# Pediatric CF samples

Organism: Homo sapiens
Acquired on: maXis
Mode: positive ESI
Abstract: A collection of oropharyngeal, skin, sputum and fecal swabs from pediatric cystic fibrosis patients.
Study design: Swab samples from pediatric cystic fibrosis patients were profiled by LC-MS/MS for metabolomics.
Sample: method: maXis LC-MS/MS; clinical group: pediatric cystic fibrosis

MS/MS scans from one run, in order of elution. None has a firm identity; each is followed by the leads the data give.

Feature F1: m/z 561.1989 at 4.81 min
160.9907:61
179.0023:79
197.0118:157
215.0217:419
216.0249:54
233.0327:63
261.1072:140
262.1111:55
277.0741:106
295.0844:371
296.0887:78
313.0933:619
314.1009:122 <C12H16F4NO4+>
323.0785:999
324.0815:144
335.0633:48
341.0892:677
342.0925:167
ID: Likely formula C29H28F4N2O5 ([M+H]+, ion C29H29F4N2O5+). A better scan would help confirm this.
Ranked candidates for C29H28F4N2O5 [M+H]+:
COCCCOC(=O)Cc1ccc(C)cc1OCc1cc(-c2ccnc(CN)c2F)c2occ(C(F)(F)F)c2c1 (21%)
not listed (79%)

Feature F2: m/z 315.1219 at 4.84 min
77.0370:28
97.0201:23
105.0341:843 <C7H5O+ benzoyl>
105.1006:20
106.0374:176
116.0029:23
143.0551:21
149.0127:20
149.0593:999 <C9H9O2+>
150.0628:109
161.0041:23
179.0019:38
197.0115:26
214.0714:27
215.0188:21
217.0904:19
239.0740:19
262.0947:21
ID: Likely Diethylene glycol dibenzoate, O=C(OCCOCCOC(=O)c1ccccc1)c1ccccc1 (C18H18O5, [M+H]+). A better scan would help confirm this.
Ranked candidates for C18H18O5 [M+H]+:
Diethylene glycol dibenzoate, O=C(OCCOCCOC(=O)c1ccccc1)c1ccccc1 (87%)
not listed (13%)

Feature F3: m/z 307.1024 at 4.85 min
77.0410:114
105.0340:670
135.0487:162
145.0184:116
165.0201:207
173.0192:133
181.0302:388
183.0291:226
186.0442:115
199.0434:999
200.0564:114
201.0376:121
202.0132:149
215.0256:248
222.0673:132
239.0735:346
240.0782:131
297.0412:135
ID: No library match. No confident formula.

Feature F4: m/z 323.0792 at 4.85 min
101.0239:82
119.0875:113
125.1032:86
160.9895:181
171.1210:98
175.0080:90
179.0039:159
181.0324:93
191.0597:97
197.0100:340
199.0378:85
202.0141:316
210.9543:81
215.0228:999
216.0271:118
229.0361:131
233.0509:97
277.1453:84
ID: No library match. Formula candidates: C13H15N4O4S+ 0.13. By mass alone: 101.0239 C4H5O3+.

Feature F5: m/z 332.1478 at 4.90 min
105.0338:999 <C7H5O+ benzoyl>
106.0401:108
131.0855:38
137.0607:44
145.0989:39
149.0597:995 <C9H9O2+>
150.0636:85
184.0043:51
197.0120:60
205.0447:50
209.0581:127
210.0593:59
215.0214:107
216.0445:52
216.0674:40
233.0277:54
261.1012:45
295.0883:55
ID: Likely Diethylene glycol dibenzoate, O=C(OCCOCCOC(=O)c1ccccc1)c1ccccc1 (C18H18O5, [M+NH4]+). A better scan would help confirm this.
Ranked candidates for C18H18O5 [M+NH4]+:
Diethylene glycol dibenzoate, O=C(OCCOCCOC(=O)c1ccccc1)c1ccccc1 (78%)
not listed (22%)

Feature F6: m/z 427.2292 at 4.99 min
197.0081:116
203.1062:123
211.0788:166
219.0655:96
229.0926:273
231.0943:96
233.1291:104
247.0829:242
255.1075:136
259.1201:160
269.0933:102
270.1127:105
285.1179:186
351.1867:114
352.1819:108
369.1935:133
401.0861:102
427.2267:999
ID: Tentative composition C20H36NaO8+. Another ion of the same compound would help confirm this.

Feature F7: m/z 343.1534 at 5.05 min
85.0665:57
93.0695:38
95.0887:62
105.0330:999 <C7H5O+>
106.0370:150
139.0189:46
146.0390:46
163.0729:266
164.0792:129
164.9172:42
185.0505:48
191.1045:45
197.0154:78
207.1533:38
215.0241:120
225.8665:50
239.0780:56
286.0612:41
ID: Tentatively Di(propylene glycol) dibenzoate, CC(COCC(C)OC(=O)c1ccccc1)OC(=O)c1ccccc1 or a related isomer (C20H22O5, [M+H]+).
Ranked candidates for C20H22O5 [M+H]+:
Di(propylene glycol) dibenzoate, CC(COCC(C)OC(=O)c1ccccc1)OC(=O)c1ccccc1 (43%)
2-(2-benzoyloxypropoxy)propyl benzoate, CC(COC(=O)c1ccccc1)OCC(C)OC(=O)c1ccccc1 (6%)
not listed (51%)

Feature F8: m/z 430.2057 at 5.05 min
105.0338:279 <C7H5O+>
109.0660:41
113.0602:87 <C6H9O2+>
123.0795:37
131.0830:47
133.1028:70
149.0588:999 <C9H9O2+>
150.0627:77
151.0655:59
157.1018:41
159.0612:54
193.0806:46
215.0265:36
235.1293:72
237.0384:31
247.1194:75
313.0905:34
371.2342:36
ID: Likely formula C20H28O9 ([M+NH4]+, ion C20H32NO9+). Likely class: Benzene and substituted derivatives. A better scan would help confirm this.

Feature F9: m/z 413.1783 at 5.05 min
105.0317:260
117.0722:44
143.0926:47
149.0585:999 <C9H9O2+>
150.0641:156
159.0711:80
160.9905:53
171.0292:42 <C7H7O5+>
171.1218:38
175.1084:47
181.0424:40
184.0750:35
215.0249:48
249.0112:42
259.0872:38
296.1122:47
303.0800:35
331.2117:60
ID: Tentative composition C20H29O9+. Another ion of the same compound would help confirm this.

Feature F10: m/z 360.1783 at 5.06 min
105.0327:999 <C7H5O+>
106.0391:127
108.0450:61 <C6H6NO+>
119.0858:61 <C9H11+>
133.0995:60
145.0865:58 <C7H13O3+>
149.0924:62
163.0738:652
163.1712:71
164.0844:76
181.0621:67
204.0867:61 <C8H14NO5+>
239.0794:59
271.1382:67
307.0547:58
308.2114:84
311.1844:59
327.0564:82
ID: Tentative composition C20H26NO5+. A better scan would help confirm this.

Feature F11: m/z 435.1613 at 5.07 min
91.0536:22 <C7H7+>
105.0728:32
119.0835:35
132.0900:22
133.1019:67
143.1033:26
147.0801:38 <C10H11O+>
157.1051:26
163.0727:27 <C8H12NaO2+>
175.1111:176 <C12H15O+>
215.0175:30 <C8H7O7+>
233.0712:49
235.1302:134 <C12H20NaO3+>
236.1337:31
317.1378:65 <C18H21O5+>
377.1512:40
433.2623:34
435.1621:999 <precursor>
ID: Tentative composition C20H28NaO9+.

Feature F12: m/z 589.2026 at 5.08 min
111.0464:89
176.1167:98
209.7562:81
236.1001:89
261.1129:209
275.0901:420 <C15H15O5+>
276.0881:121
294.9879:84
337.1044:999
338.1046:335
349.1929:108
351.1391:86 <C16H24NaO7+>
351.2106:134 <C27H27+>
365.1337:230 <C20H22NaO5+>
367.1725:88
375.1746:98 <C28H23O+>
469.2281:110
587.3518:88
ID: Tentative composition C31H34NaO10+.

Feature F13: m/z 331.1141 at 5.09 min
105.0334:567 <C7H5O+>
106.0369:65
118.0841:22
137.0633:20
149.0596:999 <C9H9O2+>
149.0980:20
149.1150:33
150.0618:115
152.0635:17
165.1296:22
175.0753:20
208.1102:22
215.0253:38
221.0530:18
231.0651:18
245.1197:20
312.1559:17
331.1104:24 <precursor>
ID: Tentative composition C16H20NaO6+. A better scan would help confirm this.

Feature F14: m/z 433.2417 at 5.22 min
97.1014:272 <C7H13+>
105.0664:138
125.0957:655 <C8H13O+>
126.0972:136
131.0845:150 <C10H11+>
135.0779:145
171.1019:188 <C9H15O3+>
175.0755:92 <C11H11O2+>
189.1111:400 <C9H17O4+>
190.1105:83
207.0480:87
227.1280:999 <C12H19O4+>
228.1253:82
245.1391:206
261.1086:129
324.0819:97
415.2351:118
431.2421:142
ID: Tentative composition C21H37O9+.

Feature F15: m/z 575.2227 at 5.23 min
175.0973:13
199.1122:18
243.0910:12
259.0984:26
261.1087:530 <C13H18NaO4+>
262.1121:109
263.1174:29
269.1350:11
332.9103:12
337.1031:999 <C18H18NaO5+>
338.1056:219
339.1073:23
340.1125:13
365.1343:314 <C20H22NaO5+>
366.1378:51
367.2669:12
398.1728:13
529.9957:12
ID: Likely formula C31H36O9 ([M+Na]+, ion C31H36NaO9+).
